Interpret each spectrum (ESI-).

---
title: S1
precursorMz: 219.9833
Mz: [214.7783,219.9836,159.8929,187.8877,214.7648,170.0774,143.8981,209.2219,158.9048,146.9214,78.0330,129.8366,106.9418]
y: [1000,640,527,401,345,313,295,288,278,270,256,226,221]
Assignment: Likely inorganic or metal-containing ion. tR 555 s. Energy setting: 30.

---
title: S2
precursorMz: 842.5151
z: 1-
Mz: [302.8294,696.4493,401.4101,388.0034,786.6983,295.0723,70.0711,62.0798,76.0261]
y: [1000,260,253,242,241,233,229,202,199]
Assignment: Best ion formula, uncertain: C42H78NNaO12P-. Another ion of the same compound would help confirm this. Much of the strong signal is not assigned to this ion. tR 572 s. Energy setting: 30.

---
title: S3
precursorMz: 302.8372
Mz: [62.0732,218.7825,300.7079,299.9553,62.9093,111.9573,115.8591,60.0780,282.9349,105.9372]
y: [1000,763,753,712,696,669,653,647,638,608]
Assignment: Likely inorganic or metal-containing ion. The spectrum may be mixed. tR 555 s. Energy setting: 30.

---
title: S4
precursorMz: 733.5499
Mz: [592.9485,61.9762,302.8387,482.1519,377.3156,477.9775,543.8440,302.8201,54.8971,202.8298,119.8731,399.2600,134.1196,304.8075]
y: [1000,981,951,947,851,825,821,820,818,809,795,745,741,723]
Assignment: Best ion formula, uncertain: C39H78N2O8P-. A better scan would help confirm this. Much of the strong signal is not assigned to this ion. tR 569 s. Energy setting: 30.

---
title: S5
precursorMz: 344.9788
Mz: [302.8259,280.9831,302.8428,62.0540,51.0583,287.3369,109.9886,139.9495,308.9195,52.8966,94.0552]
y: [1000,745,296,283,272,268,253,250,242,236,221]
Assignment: Likely inorganic or metal-containing ion. tR 579 s. Energy setting: 30.

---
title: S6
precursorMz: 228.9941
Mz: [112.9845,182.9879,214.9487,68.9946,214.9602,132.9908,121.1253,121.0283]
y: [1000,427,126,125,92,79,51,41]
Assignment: Best ion formula, uncertain: C4H3F6O4-. A better scan would help confirm this. The spectrum may be mixed. tR 553 s. Energy setting: 30.
Fragment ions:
- 112.9845 C2F3O2-
- 132.9908 C2HF4O2- (C2H2F2O2 lost)
- 182.9879 C3HF6O2- (CH2O2 lost)

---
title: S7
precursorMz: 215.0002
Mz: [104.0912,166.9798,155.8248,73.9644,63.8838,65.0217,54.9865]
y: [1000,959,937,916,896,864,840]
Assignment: Likely inorganic or metal-containing ion. tR 580 s. Energy setting: 30.

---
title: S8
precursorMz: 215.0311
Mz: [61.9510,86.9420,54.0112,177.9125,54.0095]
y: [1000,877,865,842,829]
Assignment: Likely inorganic or metal-containing ion. The spectrum may be mixed. tR 552 s. Energy setting: 30.

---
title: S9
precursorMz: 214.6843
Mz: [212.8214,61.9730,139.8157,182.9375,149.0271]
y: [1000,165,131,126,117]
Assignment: Likely inorganic or metal-containing ion. tR 565 s. Energy setting: 30.

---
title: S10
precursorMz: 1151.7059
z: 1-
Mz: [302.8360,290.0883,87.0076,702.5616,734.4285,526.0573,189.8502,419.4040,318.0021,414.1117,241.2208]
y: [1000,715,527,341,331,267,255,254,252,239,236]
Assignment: C57H103N2O21-; most likely C57H104N2O21 as [M-H]-. No structure assigned. tR 550 s. Energy setting: 30.

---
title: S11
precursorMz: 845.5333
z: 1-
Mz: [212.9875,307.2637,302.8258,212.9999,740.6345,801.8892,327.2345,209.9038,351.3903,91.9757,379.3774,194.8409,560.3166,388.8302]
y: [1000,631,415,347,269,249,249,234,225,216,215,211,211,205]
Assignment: Best ion formula, uncertain: C48H78O10P-. Much of the strong signal is not assigned to this ion. tR 555 s. Energy setting: 30.

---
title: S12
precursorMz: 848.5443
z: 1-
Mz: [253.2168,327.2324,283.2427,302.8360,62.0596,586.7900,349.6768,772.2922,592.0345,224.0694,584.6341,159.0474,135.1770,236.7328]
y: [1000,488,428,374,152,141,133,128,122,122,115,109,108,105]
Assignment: Likely the lipid PC 38:7 (C46H78NO8P, [M+HCOO]-). tR 567 s. Energy setting: 30.
Fragment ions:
- 224.0694 C7H15NO5P-
- 253.2168 C16H29O2-
- 283.2427 C21H31-
- 327.2324 C22H31O2-

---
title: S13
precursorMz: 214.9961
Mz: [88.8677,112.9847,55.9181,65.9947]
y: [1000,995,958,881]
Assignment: Best ion formula, uncertain: C4H8O8P-. The spectrum may be mixed. tR 570 s. Energy setting: 30.

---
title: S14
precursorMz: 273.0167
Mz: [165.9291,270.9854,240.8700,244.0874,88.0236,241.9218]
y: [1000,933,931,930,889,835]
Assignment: Likely inorganic or metal-containing ion. tR 575 s. Energy setting: 30.

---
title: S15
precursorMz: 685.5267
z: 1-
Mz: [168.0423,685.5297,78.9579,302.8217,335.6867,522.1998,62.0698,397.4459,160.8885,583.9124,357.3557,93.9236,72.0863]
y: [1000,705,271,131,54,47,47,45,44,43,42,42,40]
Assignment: Best ion formula, uncertain: C38H74N2O6P-. Another ion of the same compound would help confirm this. tR 558 s. Energy setting: 30.
Fragment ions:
- 168.0423 C4H11NO4P-
- 685.5297 precursor

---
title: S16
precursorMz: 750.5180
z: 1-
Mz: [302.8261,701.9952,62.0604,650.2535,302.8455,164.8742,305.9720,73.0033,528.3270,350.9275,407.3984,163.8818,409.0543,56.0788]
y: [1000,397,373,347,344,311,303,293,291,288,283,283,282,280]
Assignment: Best ion formula, uncertain: C39H75NO10P-. What was isolated is the M+2 isotope of that ion. tR 556 s. Energy setting: 30.

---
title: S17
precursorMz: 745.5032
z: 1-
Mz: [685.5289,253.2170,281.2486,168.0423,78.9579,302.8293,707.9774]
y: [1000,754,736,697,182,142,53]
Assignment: Ion formula C40H74O10P-; adduct and structure open. A better scan would help confirm this. The spectrum may be mixed. tR 550 s. Energy setting: 30.
Fragment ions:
- 168.0423 C8H8O4-•
- 253.2170 C16H29O2-
- 281.2486 C18H33O2-

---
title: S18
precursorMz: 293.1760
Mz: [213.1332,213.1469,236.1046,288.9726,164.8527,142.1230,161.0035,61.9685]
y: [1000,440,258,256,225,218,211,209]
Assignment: Best ion formula, uncertain: C17H25O4-. Much of the strong signal is not assigned to this ion. tR 554 s. Energy setting: 30.

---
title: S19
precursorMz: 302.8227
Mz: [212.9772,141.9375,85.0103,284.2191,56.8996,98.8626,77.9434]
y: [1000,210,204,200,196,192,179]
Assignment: Likely inorganic or metal-containing ion. The spectrum may be mixed. tR 555 s. Energy setting: 30.

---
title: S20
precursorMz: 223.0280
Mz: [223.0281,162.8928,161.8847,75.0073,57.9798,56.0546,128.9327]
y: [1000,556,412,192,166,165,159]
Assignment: Likely inorganic or metal-containing ion. tR 567 s. Energy setting: 30.

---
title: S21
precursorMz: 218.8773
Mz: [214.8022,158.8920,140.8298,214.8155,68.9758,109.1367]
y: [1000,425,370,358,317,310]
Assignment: Likely inorganic or metal-containing ion. tR 564 s. Energy setting: 30.

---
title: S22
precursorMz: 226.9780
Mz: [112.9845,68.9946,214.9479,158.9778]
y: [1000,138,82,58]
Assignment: Likely inorganic or metal-containing ion. A better scan would help confirm this. tR 573 s. Energy setting: 30.

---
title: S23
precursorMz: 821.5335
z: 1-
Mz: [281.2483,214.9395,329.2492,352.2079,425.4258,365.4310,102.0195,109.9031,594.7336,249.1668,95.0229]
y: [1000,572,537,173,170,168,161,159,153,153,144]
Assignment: Best ion formula, uncertain: C46H78O10P-. tR 566 s. Energy setting: 30.

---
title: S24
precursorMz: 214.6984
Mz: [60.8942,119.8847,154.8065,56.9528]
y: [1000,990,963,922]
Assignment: Likely inorganic or metal-containing ion. The spectrum may be mixed. tR 582 s. Energy setting: 30.

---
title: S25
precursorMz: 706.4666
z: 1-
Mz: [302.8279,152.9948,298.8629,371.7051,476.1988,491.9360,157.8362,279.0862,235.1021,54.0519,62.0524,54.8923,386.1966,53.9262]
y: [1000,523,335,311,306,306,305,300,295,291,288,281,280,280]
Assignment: Best ion formula, uncertain: C36H69NO10P-. Much of the strong signal is not assigned to this ion. tR 576 s. Energy setting: 30.

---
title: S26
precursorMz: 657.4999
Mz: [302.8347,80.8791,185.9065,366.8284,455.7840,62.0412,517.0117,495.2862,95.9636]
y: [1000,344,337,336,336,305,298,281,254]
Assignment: Likely inorganic or metal-containing ion. tR 556 s. Energy setting: 30.

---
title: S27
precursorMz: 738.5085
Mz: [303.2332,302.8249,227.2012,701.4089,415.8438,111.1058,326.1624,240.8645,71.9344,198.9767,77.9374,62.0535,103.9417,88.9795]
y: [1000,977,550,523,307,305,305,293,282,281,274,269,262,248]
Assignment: Tentatively the lipid PE 36:4 (C41H74NO8P, [M-H]-). Much of the strong signal is not assigned to this ion. tR 570 s. Energy setting: 30.

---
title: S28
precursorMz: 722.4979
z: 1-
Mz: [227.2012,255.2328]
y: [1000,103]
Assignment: Likely the lipid PC 28:0 (C36H72NO8P, [M+HCOO]-). tR 553 s. Energy setting: 30.
Fragment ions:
- 227.2012 C14H27O2-
- 255.2328 C16H31O2-

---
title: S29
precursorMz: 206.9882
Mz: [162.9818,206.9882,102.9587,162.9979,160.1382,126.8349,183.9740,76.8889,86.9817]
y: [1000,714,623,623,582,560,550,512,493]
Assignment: Likely inorganic or metal-containing ion. tR 570 s. Energy setting: 30.

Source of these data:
Instrument: Thermo Q Exactive HF-X Orbitrap
Run details: method: data-dependent MS2, negative mode; run type: pooled QC; material: Hep3B Cells; chromatography: Reversed phase; Thermo Accucore C30 (150 x 2.1mm,2.6um)
Dataset: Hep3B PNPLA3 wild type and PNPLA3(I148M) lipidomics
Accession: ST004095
